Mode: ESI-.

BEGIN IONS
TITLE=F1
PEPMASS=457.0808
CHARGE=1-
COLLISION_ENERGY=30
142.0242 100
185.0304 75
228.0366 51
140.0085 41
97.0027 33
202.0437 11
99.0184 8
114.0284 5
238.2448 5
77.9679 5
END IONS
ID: Ion formula probably C12H13N10O10-. Confidence 0.50. Eluted at 399 s.

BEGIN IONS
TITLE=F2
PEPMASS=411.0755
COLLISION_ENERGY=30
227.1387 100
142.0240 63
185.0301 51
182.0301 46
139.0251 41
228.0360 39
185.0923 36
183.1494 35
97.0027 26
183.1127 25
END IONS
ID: No confident formula. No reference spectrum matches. Eluted at 402 s.

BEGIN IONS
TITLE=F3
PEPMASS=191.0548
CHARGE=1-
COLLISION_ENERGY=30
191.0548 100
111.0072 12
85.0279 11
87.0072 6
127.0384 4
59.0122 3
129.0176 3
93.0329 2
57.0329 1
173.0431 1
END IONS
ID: Losses from the precursor: H2O to 173.0431, CH2O2 + H2O to 127.0384, C5H8O4 to 59.0122. Ion formula C7H11O6-; adduct and structure open. This scan alone may not settle the call. Confidence 0.96. Eluted at 410 s.

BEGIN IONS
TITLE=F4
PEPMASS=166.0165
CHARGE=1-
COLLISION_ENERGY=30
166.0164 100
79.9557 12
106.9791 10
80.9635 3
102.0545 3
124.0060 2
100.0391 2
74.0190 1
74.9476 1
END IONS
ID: Losses from the precursor: C2H2O to 124.0060. Likely N-Acetyltaurine, CC(=O)NCCS(=O)(=O)O (C4H9NO4S, [M-H]-). Confidence 0.74. Eluted at 402 s.
Chance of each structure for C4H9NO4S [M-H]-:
  N-Acetyltaurine, CC(=O)NCCS(=O)(=O)O 0.74
  none of these 0.26

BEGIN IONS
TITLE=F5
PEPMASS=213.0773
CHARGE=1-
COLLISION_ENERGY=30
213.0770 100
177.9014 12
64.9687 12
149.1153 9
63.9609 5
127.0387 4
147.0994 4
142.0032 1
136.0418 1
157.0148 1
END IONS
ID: Losses from the precursor: C4H8 to 157.0148. Fragments with one fitting formula: 127.0387 C6H7O3-. No confident formula. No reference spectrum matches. Eluted at 401 s.

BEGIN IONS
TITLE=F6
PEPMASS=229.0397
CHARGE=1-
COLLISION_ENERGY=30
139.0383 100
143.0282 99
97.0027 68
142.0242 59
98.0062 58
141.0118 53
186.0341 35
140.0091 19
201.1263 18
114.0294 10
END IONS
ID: Losses from the precursor: HNCO to 186.0341. Ion formula probably C6H6N5O5-. What was isolated is the M+1 isotope of that ion. Eluted at 402 s.

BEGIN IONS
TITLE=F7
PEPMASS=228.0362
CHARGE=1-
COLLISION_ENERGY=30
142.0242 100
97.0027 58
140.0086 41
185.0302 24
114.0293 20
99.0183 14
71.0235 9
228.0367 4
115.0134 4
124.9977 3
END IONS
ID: Losses from the precursor: HNCO to 185.0302. Ion formula probably C6H6N5O5-. Confidence 0.71. Eluted at 400 s.

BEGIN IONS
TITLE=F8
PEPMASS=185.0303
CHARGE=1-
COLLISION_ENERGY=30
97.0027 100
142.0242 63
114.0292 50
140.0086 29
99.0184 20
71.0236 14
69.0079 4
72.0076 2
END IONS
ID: Losses from the precursor: HNCO to 142.0242, CH3NO to 140.0086. Ion formula probably C5H5N4O4-. Confidence 0.80. Eluted at 401 s.

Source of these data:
Species: Homo sapiens
Acquired on: Thermo Q Exactive Plus Orbitrap
Method: HILIC, negative mode
Material: jejunum lumen supernatant
Time: time point 12
Sample metadata: factor: Time point 12
Dataset: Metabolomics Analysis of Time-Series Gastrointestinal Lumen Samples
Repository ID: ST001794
